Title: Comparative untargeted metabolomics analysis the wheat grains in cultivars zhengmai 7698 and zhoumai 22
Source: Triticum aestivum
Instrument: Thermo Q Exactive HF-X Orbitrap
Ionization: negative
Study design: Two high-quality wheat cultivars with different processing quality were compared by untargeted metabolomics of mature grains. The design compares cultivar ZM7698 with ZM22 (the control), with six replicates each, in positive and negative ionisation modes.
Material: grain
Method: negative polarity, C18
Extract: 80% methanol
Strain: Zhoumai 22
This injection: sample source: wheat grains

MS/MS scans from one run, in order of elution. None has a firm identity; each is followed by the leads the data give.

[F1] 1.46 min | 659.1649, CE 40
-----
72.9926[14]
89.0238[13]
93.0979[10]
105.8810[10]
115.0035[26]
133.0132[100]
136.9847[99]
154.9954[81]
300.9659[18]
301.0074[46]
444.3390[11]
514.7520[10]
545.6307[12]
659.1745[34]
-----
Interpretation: No confident formula. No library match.

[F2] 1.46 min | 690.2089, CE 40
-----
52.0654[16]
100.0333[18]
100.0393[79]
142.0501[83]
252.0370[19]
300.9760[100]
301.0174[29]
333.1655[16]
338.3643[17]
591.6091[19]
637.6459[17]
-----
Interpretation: No confident formula. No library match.

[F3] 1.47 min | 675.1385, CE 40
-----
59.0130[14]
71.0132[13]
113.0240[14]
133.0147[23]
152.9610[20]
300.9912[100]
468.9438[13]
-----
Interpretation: No confident formula. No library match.

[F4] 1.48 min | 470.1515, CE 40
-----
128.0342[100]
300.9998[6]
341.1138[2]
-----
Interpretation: Tentative composition C17H28NO14-. This scan alone may not settle the call. Estimated probability 0.69.
Possible structures for C17H29NO14 [M-H]- (probability): NC(CCC(=O)OCC1OC(OC2C(CO)OC(O)C(O)C2O)C(O)C(O)C1O)C(=O)O (11%); NC(CCC(=O)OCC1OC(OC2(CO)OC(CO)C(O)C2O)C(O)C(O)C1O)C(=O)O (7%); NC(CCC(=O)OC1C(OC2C(CO)OC(O)C(O)C2O)OC(CO)C(O)C1O)C(=O)O (3%); NC(CCC(=O)OCC1(OC2OC(CO)C(O)C(O)C2O)OC(CO)C(O)C1O)C(=O)O (3%); none of these (76%)
Peak formulas, by exact mass: 128.0342 = C5H6NO3-

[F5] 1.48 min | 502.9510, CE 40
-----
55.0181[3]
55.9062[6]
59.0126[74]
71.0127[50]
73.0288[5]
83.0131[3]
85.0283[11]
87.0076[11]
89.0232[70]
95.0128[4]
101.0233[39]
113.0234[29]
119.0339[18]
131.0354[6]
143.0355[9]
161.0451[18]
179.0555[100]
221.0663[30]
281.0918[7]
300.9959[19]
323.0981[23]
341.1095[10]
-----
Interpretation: No confident formula. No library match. The spectrum may be mixed.

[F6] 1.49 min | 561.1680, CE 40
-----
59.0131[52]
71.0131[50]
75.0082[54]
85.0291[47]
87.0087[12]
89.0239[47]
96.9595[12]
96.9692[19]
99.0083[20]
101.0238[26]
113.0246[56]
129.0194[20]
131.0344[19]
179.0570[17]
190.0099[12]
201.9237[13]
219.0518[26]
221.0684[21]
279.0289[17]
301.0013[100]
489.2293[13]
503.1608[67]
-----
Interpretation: No confident formula. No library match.

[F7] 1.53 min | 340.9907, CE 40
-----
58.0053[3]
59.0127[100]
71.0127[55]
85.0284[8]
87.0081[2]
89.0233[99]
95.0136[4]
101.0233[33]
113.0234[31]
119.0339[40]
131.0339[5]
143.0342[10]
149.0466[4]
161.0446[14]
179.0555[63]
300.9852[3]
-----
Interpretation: No confident formula. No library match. The spectrum may be mixed.

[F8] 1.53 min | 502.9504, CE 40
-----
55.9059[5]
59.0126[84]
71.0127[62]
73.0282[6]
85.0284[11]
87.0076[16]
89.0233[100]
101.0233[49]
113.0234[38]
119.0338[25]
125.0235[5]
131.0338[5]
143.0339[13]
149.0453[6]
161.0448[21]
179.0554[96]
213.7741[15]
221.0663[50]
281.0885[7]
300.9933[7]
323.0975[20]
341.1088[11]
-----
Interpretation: No confident formula. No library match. The spectrum may be mixed.

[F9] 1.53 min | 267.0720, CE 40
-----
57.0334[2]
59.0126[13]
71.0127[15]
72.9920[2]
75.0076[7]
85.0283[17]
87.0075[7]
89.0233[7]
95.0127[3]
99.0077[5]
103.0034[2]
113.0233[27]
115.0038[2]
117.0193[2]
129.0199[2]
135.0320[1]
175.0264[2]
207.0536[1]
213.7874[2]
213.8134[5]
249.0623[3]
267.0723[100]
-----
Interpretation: Neutral losses: C6H12O6 to 87.0075. No confident formula. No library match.

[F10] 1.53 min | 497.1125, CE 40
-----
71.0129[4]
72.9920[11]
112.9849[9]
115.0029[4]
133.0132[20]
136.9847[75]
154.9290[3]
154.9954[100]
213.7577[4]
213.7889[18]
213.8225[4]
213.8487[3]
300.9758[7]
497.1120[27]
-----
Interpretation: Tentative composition C16H26NaO16-. Another ion of the same compound would help confirm this. Estimated probability 0.76.
Peak formulas, by exact mass: 72.9920 = C2HO3-; 112.9849 = C2H2NaO4-; 115.0029 = C4H3O4-; 133.0132 = C4H5O5-; 136.9847 = C4H2NaO4-; 154.9954 = C4H4NaO5-; 497.1120 = C16H26NaO16- (precursor)

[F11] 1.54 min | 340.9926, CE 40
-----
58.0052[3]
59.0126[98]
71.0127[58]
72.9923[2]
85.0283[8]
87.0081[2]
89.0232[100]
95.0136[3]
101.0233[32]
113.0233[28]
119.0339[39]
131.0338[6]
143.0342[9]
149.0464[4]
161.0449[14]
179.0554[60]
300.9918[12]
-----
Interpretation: No confident formula. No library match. The spectrum may be mixed.

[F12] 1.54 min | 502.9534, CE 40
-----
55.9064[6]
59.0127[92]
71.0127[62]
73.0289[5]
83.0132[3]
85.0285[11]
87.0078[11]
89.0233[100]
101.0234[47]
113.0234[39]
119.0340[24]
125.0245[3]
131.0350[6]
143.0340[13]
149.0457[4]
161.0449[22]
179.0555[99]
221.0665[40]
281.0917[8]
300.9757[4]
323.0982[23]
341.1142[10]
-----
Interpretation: No confident formula. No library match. The spectrum may be mixed.

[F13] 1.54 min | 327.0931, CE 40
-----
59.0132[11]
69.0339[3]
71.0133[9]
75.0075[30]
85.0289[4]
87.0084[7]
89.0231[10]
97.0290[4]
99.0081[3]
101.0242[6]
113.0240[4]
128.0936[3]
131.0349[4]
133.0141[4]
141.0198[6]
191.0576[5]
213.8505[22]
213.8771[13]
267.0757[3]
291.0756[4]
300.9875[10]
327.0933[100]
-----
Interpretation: No confident formula. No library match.

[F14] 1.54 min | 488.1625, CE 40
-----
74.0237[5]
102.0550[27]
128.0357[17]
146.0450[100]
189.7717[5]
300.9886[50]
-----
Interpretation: Tentative composition C17H30NO15-. Another ion of the same compound would help confirm this. Estimated probability 0.65.
Peak formulas, by exact mass: 74.0237 = C2H4NO2-; 102.0550 = C4H8NO2-; 146.0450 = C5H8NO4-

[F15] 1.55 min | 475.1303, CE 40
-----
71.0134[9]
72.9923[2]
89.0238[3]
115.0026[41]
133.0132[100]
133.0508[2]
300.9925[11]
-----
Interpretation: Tentative composition C16H27O16-. Estimated probability 0.51.
Peak formulas, by exact mass: 71.0134 = C3H3O2-; 115.0026 = C4H3O4-; 133.0132 = C4H5O5-

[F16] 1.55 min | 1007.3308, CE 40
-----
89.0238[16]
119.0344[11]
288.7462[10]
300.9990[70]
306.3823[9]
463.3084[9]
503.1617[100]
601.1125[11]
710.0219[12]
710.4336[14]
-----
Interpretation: Possibly a dimer of the ion at 503.1617. No confident formula. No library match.

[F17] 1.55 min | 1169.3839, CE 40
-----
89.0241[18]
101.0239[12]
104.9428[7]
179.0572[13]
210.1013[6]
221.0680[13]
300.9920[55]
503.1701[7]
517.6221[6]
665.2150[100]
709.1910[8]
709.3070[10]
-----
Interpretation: No confident formula. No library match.

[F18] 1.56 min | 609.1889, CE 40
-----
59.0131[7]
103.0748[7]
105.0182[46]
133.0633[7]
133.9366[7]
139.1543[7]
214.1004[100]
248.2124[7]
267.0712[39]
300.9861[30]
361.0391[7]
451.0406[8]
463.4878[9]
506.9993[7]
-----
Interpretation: No confident formula. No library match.

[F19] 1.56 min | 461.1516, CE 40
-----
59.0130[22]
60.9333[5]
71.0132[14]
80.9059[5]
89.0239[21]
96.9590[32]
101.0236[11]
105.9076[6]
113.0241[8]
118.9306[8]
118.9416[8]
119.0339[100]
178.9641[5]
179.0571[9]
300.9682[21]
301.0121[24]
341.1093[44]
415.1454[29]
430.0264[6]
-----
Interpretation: Tentative composition C16H29O15-. Estimated probability 0.74.
Peak formulas, by exact mass: 59.0130 = C2H3O2-; 71.0132 = C3H3O2-; 89.0239 = C3H5O3-; 101.0236 = C4H5O3-; 113.0241 = C5H5O3-; 119.0339 = C4H7O4-

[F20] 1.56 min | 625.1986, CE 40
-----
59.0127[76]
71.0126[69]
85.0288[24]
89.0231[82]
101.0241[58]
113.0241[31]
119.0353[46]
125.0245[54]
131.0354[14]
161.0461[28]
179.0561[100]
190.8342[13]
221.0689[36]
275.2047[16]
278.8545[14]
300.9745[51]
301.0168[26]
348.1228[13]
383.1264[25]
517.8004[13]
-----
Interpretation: Tentative composition C25H37O18-. This scan alone may not settle the call.

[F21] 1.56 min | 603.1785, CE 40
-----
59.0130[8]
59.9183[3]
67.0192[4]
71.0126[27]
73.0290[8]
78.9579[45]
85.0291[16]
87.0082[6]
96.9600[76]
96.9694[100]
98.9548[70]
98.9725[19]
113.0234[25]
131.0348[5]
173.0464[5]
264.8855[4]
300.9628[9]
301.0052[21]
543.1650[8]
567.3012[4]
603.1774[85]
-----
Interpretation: No confident formula. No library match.

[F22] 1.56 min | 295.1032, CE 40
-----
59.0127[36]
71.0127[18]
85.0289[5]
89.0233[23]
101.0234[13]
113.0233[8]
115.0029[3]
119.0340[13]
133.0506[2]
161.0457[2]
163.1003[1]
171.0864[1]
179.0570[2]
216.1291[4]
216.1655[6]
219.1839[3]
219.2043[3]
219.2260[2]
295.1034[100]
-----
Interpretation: No confident formula. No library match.
